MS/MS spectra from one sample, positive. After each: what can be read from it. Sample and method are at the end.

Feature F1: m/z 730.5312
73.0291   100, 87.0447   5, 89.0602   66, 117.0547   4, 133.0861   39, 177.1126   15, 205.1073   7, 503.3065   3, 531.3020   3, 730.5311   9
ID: Ion C36H76NO13+, likely [M+NH4]+ of C36H72O13; structure open. (p = 0.83). tR 11.4 min.
Peak formulas, by exact mass: m/z 730.5311 C36H76NO13+ (precursor); m/z 205.1073 C9H17O5+; m/z 177.1126 C8H17O4+; m/z 133.0861 C6H13O3+; m/z 117.0547 C5H9O3+; m/z 89.0602 C4H9O2+; m/z 87.0447 C4H7O2+; m/z 73.0291 C3H5O2+

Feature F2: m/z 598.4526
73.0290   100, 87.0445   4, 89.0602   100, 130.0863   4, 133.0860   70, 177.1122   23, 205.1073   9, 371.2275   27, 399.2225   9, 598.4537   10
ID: Tentative composition C30H64NO10+. (p = 0.60). tR 11.5 min.
Peak formulas, by exact mass: m/z 598.4537 C30H64NO10+ (precursor); m/z 399.2225 C17H35O10+; m/z 205.1073 C9H17O5+; m/z 177.1122 C8H17O4+; m/z 133.0860 C6H13O3+; m/z 89.0602 C4H9O2+; m/z 87.0445 C4H7O2+; m/z 73.0290 C3H5O2+
Chance of each structure for C30H60O10 [M+NH4]+: CCCCCCCCCCCCCC(=O)OCCOCCOCCOCCOCCOCCOCCOCCO: 0.16; CCCCCCCCCCCCOCCOCCOCCOCCOCCOCCOCCOCCOC(C)=O: 0.03; none of these: 0.81

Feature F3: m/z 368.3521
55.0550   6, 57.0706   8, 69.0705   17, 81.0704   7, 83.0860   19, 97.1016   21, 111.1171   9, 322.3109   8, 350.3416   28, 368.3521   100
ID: The ion is C23H46NO2+. Likely class: Fatty Acyls. (p = 0.99). tR 11.6 min.
Peak formulas, by exact mass: m/z 368.3521 C23H46NO2+ (precursor); m/z 322.3109 C21H40NO+ (C2H6O lost); m/z 111.1171 C8H15+; m/z 97.1016 C7H13+; m/z 83.0860 C6H11+; m/z 81.0704 C6H9+; m/z 69.0705 C5H9+; m/z 57.0706 C4H9+; m/z 55.0550 C4H7+

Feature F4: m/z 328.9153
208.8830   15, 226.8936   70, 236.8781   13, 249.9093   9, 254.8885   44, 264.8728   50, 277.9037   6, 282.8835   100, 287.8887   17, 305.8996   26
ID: Likely inorganic or metal-containing ion. (p = 0.80). tR 11.6 min.

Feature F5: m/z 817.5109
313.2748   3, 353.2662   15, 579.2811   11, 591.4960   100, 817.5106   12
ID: Tentatively the lipid SQDG 32:0 (C41H78O12S, [M+Na]+). (p = 0.57). tR 11.7 min.
Peak formulas, by exact mass: m/z 817.5106 C41H78NaO12S+ (precursor); m/z 579.2811 C25H48NaO11S+; m/z 353.2662 C19H38NaO4+

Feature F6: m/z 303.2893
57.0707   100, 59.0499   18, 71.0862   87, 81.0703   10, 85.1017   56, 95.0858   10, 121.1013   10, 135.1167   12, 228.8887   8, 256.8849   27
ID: Ion C18H39O3+, likely [M+H]+ of C18H38O3; structure open. (p = 0.90). tR 11.8 min.
Peak formulas, by exact mass: m/z 135.1167 C10H15+; m/z 121.1013 C9H13+; m/z 95.0858 C7H11+; m/z 85.1017 C6H13+; m/z 81.0703 C6H9+; m/z 71.0862 C5H11+; m/z 59.0499 C3H7O+; m/z 57.0707 C4H9+

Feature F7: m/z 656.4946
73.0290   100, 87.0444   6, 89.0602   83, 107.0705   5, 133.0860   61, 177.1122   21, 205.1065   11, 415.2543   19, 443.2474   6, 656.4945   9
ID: Ion C33H70NO11+, likely [M+NH4]+ of C33H66O11; structure open. (p = 0.89). tR 11.8 min.
Peak formulas, by exact mass: m/z 656.4945 C33H70NO11+ (precursor); m/z 415.2543 C18H39O10+; m/z 177.1122 C8H17O4+; m/z 133.0860 C6H13O3+; m/z 107.0705 C4H11O3+; m/z 89.0602 C4H9O2+; m/z 87.0444 C4H7O2+; m/z 73.0290 C3H5O2+
Chance of each structure for C33H66O11 [M+NH4]+: CCCCCCCCCCCCCOCCOCCOCCOCCOCCOCCOCCOCCOCCC(=O)OC: 0.05; CCCCCCCCCCCCCOCCOCCOCCOCCOCCOCCOCCOCCOCCOC(C)=O: 0.05; CCCCCCCCCCOCCOCCOCCOCCOCCOCCOCCOCCOCCC(=O)OC(C)(C)C: 0.03; none of these: 0.87

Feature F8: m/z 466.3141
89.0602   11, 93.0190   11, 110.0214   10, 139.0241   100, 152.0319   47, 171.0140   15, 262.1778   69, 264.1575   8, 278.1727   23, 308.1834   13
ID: Tentative composition C24H45NNaO6+. (p = 0.63). tR 11.8 min.
Peak formulas, by exact mass: m/z 308.1834 C15H27NNaO4+; m/z 278.1727 C14H25NNaO3+; m/z 264.1575 C13H23NNaO3+; m/z 262.1778 C14H25NNaO2+; m/z 152.0319 C5H7NNaO3+; m/z 139.0241 C3H7O6+; m/z 110.0214 C3H5NNaO2+; m/z 93.0190 C2H5O4+

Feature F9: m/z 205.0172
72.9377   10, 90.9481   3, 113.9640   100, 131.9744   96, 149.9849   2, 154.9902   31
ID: Likely inorganic or metal-containing ion. (p = 0.80). tR 11.8 min.

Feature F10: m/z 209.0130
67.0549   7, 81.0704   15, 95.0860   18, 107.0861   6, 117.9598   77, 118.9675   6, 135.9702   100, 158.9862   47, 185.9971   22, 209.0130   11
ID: Likely inorganic or metal-containing ion. This scan alone may not settle the call. (p = 0.78). tR 11.9 min.

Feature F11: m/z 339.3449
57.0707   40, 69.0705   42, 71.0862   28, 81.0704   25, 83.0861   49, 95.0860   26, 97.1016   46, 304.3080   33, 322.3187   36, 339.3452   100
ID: Likely the lipid FA 22:1 amide (C22H43NO, [M+H]+). The selected precursor is its M+1 isotope peak. (p = 0.87). tR 11.9 min.

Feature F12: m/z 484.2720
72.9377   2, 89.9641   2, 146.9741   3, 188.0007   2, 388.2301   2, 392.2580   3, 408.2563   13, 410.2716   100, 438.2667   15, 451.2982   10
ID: Mass differences fit CH2O2 to 438.2667, C2H2O3 to 410.2716. tR 12.0 min.

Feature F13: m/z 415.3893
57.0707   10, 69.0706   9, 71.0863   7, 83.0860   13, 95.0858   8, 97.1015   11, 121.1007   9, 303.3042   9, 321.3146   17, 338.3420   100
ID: Tentative composition C24H51N2O3+. (p = 0.76). tR 12.0 min.
Peak formulas, by exact mass: m/z 338.3420 C22H44NO+ (C2H7NO2 lost); m/z 121.1007 C9H13+; m/z 97.1015 C7H13+; m/z 95.0858 C7H11+; m/z 83.0860 C6H11+; m/z 71.0863 C5H11+; m/z 69.0706 C5H9+; m/z 57.0707 C4H9+

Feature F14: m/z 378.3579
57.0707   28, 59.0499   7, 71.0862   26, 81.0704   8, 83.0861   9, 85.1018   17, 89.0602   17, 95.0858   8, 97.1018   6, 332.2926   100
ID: Tentatively 2-[2-(2-pentadecoxyethoxy)ethoxy]ethanol, CCCCCCCCCCCCCCCOCCOCCOCCO or a related isomer (C21H44O4, [M+NH4]+). This scan alone may not settle the call. (p = 0.57). tR 12.1 min.
Peak formulas, by exact mass: m/z 97.1018 C7H13+; m/z 95.0858 C7H11+; m/z 85.1018 C6H13+; m/z 83.0861 C6H11+; m/z 81.0704 C6H9+; m/z 71.0862 C5H11+; m/z 59.0499 C3H7O+; m/z 57.0707 C4H9+
Chance of each structure for C21H44O4 [M+NH4]+: 2-[2-(2-pentadecoxyethoxy)ethoxy]ethanol, CCCCCCCCCCCCCCCOCCOCCOCCO: 0.57; none of these: 0.43

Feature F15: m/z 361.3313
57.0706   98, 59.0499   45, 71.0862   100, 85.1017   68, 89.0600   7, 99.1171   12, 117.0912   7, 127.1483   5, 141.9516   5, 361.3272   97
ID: Low-mass fragments fit 127.1483 C9H19+, 117.0912 C6H13O2+, 99.1171 C7H15+, 89.0600 C4H9O2+, 85.1017 C6H13+, 71.0862 C5H11+. tR 12.1 min.

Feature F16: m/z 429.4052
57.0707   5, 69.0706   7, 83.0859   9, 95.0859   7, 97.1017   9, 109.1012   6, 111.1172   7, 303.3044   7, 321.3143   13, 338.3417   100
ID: The ion is C25H53N2O3+. tR 12.2 min.

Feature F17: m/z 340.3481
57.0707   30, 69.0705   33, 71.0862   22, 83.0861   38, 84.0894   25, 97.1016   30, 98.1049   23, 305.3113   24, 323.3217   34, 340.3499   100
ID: Mass differences fit NH3 to 323.3217, H2O + NH3 to 305.3113. Low-mass fragments fit 97.1016 C7H13+, 83.0861 C6H11+, 71.0862 C5H11+, 69.0705 C5H9+. tR 12.2 min.

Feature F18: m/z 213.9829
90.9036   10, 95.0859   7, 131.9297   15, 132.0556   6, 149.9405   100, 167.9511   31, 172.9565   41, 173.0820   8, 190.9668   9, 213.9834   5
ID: Likely inorganic or metal-containing ion. (p = 0.80). tR 12.2 min.

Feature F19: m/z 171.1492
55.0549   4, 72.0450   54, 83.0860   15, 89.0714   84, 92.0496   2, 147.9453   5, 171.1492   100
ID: Ion C9H19N2O+, likely [M+H]+ of C9H18N2O; structure open. (p = 0.90). tR 12.3 min.
Peak formulas, by exact mass: m/z 171.1492 C9H19N2O+ (precursor); m/z 89.0714 C3H9N2O+ (C6H10 lost); m/z 83.0860 C6H11+ (C3H8N2O lost); m/z 72.0450 C3H6NO+ (C6H13N lost); m/z 55.0549 C4H7+
Chance of each structure for C9H18N2O [M+H]+: 3-Cyclohexyl-1,1-dimethylurea, CN(C)C(=O)NC1CCCCC1: 0.28; none of these: 0.72

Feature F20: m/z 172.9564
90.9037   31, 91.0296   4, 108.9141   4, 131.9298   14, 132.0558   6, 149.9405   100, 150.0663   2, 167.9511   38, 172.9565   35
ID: Likely inorganic or metal-containing ion. (p = 0.80). tR 12.5 min.

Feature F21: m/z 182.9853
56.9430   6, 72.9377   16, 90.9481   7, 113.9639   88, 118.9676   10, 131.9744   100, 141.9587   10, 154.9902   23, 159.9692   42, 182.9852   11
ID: Likely inorganic or metal-containing ion. (p = 0.80). tR 12.5 min.

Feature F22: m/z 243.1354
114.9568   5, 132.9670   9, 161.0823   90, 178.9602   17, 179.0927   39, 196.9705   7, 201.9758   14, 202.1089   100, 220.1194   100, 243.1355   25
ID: The ion is C12H15N6+. Another ion of the same compound would help confirm this. (p = 0.98). tR 13.1 min.
Peak formulas, by exact mass: m/z 243.1355 C12H15N6+ (precursor); m/z 202.1089 C10H12N5+ (C2H3N lost); m/z 161.0823 C8H9N4+ (C4H6N2 lost)

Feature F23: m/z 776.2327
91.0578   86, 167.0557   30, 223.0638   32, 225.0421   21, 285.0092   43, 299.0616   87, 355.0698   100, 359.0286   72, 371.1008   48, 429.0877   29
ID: Likely siloxane background ion. (p = 0.95). tR 13.5 min.

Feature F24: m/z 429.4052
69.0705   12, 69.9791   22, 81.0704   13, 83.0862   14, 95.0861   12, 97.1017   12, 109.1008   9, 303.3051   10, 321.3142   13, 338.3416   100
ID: The ion is C25H53N2O3+. tR 13.7 min.

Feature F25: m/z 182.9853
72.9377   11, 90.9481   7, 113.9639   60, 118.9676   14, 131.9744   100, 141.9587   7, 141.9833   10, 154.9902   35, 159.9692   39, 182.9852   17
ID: Likely inorganic or metal-containing ion. (p = 0.80). tR 13.8 min.

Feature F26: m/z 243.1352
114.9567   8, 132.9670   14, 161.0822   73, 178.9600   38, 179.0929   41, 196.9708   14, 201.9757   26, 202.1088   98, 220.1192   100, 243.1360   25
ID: The ion is C12H15N6+. Another ion of the same compound would help confirm this. Some main peaks are unassigned, so the spectrum may be mixed. tR 14.0 min.

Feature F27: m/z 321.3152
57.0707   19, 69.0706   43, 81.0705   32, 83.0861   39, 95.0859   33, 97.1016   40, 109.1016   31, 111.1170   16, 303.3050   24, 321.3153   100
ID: Ion C22H41O+, likely [M+H-H2O]+ of C22H42O2; structure open. Likely class: Fatty Acyls. (p = 0.86). tR 14.1 min.
Peak formulas, by exact mass: m/z 321.3153 C22H41O+ (precursor); m/z 303.3050 C22H39+ (H2O lost); m/z 111.1170 C8H15+; m/z 109.1016 C8H13+; m/z 97.1016 C7H13+; m/z 95.0859 C7H11+; m/z 83.0861 C6H11+; m/z 81.0705 C6H9+; m/z 69.0706 C5H9+; m/z 57.0707 C4H9+

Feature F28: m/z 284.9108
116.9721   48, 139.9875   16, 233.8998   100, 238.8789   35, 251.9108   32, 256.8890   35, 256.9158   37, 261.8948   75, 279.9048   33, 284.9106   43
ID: Likely inorganic or metal-containing ion. (p = 0.80). tR 14.2 min.

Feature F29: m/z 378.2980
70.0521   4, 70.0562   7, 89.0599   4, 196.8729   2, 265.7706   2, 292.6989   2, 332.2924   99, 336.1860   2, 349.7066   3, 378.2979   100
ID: The ion is C21H41NNaO3+. This scan alone may not settle the call. (p = 0.96). tR 14.3 min.
Peak formulas, by exact mass: m/z 378.2979 C21H41NNaO3+ (precursor); m/z 332.2924 C20H39NNaO+ (CH2O2 lost)

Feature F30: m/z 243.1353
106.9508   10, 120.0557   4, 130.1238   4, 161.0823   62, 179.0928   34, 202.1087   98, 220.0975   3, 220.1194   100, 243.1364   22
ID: The ion is C12H15N6+. Another ion of the same compound would help confirm this. (p = 0.98). tR 14.9 min.
Peak formulas, by exact mass: m/z 243.1364 C12H15N6+ (precursor); m/z 202.1087 C10H12N5+ (C2H3N lost); m/z 161.0823 C8H9N4+ (C4H6N2 lost); m/z 120.0557 C6H6N3+

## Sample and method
Study design: Interlaboratory comparison of LC-MS/MS analysis of marine dissolved organic matter (PPL solid-phase extracted) and algae extracts. Several labs analysed the same sample set: seawater DOM (M), algae extract (A) and algae-DOM mixtures (A5M, A15M, A45M).
Method: laboratory 7
Run type: blank
Study: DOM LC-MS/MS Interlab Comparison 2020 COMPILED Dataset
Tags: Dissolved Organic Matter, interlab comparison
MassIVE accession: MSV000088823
